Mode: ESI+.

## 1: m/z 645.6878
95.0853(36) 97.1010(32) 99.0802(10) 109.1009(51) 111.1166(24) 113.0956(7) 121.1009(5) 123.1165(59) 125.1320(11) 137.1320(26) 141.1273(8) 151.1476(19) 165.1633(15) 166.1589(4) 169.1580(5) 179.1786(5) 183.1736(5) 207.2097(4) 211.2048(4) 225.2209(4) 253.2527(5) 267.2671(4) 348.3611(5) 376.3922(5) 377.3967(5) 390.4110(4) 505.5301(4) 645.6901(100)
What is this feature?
Low-mass fragments fit 166.1589 C11H20N+, 165.1633 C12H21+, 151.1476 C11H19+, 137.1320 C10H17+, 125.1320 C9H17+, 123.1165 C9H15+, 121.1009 C9H13+, 111.1166 C8H15+, 109.1009 C8H13+, 97.1010 C7H13+, 95.0853 C7H11+. Formula candidates: C45H89O+ 0.41. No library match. Observed at 71.1 min.

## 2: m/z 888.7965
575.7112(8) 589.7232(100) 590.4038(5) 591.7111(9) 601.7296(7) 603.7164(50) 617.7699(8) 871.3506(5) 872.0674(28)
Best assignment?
Ion formula probably C56H106NO6+. Observed at 71.1 min.

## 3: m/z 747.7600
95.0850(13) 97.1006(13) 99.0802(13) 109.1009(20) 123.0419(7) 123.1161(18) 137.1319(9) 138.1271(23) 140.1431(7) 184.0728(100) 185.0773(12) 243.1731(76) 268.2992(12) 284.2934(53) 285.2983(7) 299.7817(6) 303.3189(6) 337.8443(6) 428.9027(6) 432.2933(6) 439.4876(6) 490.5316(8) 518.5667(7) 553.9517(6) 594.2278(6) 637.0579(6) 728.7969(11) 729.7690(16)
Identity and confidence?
Low-mass fragments fit 140.1431 C9H18N+, 138.1271 C9H16N+, 137.1319 C10H17+, 123.1161 C9H15+, 109.1009 C8H13+, 97.1006 C7H13+, 95.0850 C7H11+. Formula: undetermined. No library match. Observed at 71.2 min.

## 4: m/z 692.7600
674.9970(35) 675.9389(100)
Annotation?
Likely inorganic or metal-containing ion. A better scan would help confirm this. Estimated probability 0.76. Observed at 71.3 min.

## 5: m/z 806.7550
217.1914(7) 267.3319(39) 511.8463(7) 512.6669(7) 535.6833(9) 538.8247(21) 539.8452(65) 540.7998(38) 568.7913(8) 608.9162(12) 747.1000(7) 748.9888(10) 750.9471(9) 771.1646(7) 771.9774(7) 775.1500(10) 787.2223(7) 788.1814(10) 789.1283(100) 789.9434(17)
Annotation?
Ion formula probably C51H100NO5+. A better scan would help confirm this. Observed at 71.3 min.

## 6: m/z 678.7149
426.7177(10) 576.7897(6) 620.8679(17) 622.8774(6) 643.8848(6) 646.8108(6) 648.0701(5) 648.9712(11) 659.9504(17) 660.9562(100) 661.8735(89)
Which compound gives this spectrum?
Ion formula probably C45H92NO2+. A better scan would help confirm this. Observed at 71.4 min.

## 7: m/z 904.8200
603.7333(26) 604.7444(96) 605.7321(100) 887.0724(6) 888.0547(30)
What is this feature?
Ion formula probably C57H108NO6+. The selected precursor is its M+2 isotope peak. Observed at 71.4 min.

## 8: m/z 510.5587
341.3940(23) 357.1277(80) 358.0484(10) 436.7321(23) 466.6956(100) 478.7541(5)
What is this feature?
Ion formula C34H72NO+; adduct and structure open. A better scan would help confirm this. Observed at 71.5 min.

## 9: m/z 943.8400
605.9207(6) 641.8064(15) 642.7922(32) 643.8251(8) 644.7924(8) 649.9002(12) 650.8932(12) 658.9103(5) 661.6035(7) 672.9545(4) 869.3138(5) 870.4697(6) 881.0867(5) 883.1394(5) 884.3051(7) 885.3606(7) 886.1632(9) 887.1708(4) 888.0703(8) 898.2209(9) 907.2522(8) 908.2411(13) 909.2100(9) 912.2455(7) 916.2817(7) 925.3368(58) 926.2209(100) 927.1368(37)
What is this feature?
Ion formula probably C59H111N2O6+. Another ion of the same compound would help confirm this. Observed at 71.6 min.

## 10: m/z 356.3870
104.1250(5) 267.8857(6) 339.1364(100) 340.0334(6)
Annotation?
Ion formula probably C23H50NO+. A better scan would help confirm this. Some main peaks are unassigned, so the spectrum may be mixed. Observed at 71.6 min.

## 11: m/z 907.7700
93.0693(8)(C7H9+) 95.0853(59)(C7H11+) 97.1008(30)(C7H13+) 107.0849(9)(C8H11+) 109.1008(41)(C8H13+) 111.1165(8)(C8H15+) 121.1009(23)(C9H13+) 123.1165(20)(C9H15+) 135.1163(24)(C10H15+) 137.1320(5)(C10H17+) 149.1320(13)(C11H17+) 247.2407(8) 265.2518(22)(C18H33O+) 298.3115(5) 577.5124(14)(C35H70NaO4+) 601.5160(5) 603.5327(76) 605.5486(7) 625.5150(34) 629.5445(7) 664.7195(7) 678.7105(11) 720.7526(9)(C52H96+•) 739.6136(16) 748.7800(8) 795.6752(54) 851.7406(8) 907.7717(100)(precursor)
What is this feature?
Ion formula probably C57H104NaO6+. Observed at 71.7 min.

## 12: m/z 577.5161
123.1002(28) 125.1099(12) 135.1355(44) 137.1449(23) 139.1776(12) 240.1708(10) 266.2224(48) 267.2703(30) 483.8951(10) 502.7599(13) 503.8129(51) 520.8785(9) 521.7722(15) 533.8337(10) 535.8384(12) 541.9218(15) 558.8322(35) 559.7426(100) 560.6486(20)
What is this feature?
Ion formula C37H69O4+; adduct and structure open. A better scan would help confirm this. Observed at 71.7 min.

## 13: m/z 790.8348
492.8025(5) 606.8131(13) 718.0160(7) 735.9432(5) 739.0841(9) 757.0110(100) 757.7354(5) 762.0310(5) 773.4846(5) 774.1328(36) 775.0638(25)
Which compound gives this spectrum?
Ion formula probably C53H108NO2+. A better scan would help confirm this. Some main peaks are unassigned, so the spectrum may be mixed. Observed at 71.7 min.

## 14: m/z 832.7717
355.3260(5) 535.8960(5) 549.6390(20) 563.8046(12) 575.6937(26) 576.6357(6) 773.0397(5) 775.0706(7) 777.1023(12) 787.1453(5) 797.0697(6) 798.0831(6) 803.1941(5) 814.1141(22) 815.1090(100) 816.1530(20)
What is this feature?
Ion formula probably C53H102NO5+. A better scan would help confirm this. Observed at 71.7 min.

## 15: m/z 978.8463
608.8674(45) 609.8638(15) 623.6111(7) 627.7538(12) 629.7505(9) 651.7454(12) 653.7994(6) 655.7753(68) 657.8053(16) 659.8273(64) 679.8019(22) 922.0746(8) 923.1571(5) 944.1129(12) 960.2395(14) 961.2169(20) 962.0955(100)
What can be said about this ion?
Ion formula probably C63H112NO6+. Observed at 71.7 min.

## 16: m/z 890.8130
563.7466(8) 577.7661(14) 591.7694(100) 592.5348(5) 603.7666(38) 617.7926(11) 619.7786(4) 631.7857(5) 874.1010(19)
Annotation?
Ion formula C56H108NO6+; adduct and structure open. A better scan would help confirm this. Observed at 71.7 min.

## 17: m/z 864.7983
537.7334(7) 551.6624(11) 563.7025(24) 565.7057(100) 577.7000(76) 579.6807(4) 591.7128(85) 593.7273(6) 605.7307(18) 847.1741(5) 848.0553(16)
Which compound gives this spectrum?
Ion formula probably C54H106NO6+. Observed at 71.7 min.

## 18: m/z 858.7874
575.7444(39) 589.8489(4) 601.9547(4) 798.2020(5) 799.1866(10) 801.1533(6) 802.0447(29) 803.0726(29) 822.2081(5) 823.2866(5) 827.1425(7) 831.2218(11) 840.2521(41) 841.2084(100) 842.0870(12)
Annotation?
Ion formula probably C55H104NO5+. A better scan would help confirm this. Observed at 71.7 min.

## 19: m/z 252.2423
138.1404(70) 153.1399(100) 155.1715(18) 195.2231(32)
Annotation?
Ion formula probably C15H30N3+. A better scan would help confirm this. Observed at 71.8 min.

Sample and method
Organism: Homo sapiens
Mass spectrometer: LTQ Orbitrap Velos
Study design: Lipidomics of primary human airway epithelial cells infected with icMERS-CoV or mock-infected, sampled over a 0-48 h time course. The study asks how the host lipid profile changes during coronavirus infection.
Time: 24 h
Method: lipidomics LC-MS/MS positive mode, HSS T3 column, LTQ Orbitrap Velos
Treatment: icMERS-CoV infection
Material: primary human airway epithelial cells
Data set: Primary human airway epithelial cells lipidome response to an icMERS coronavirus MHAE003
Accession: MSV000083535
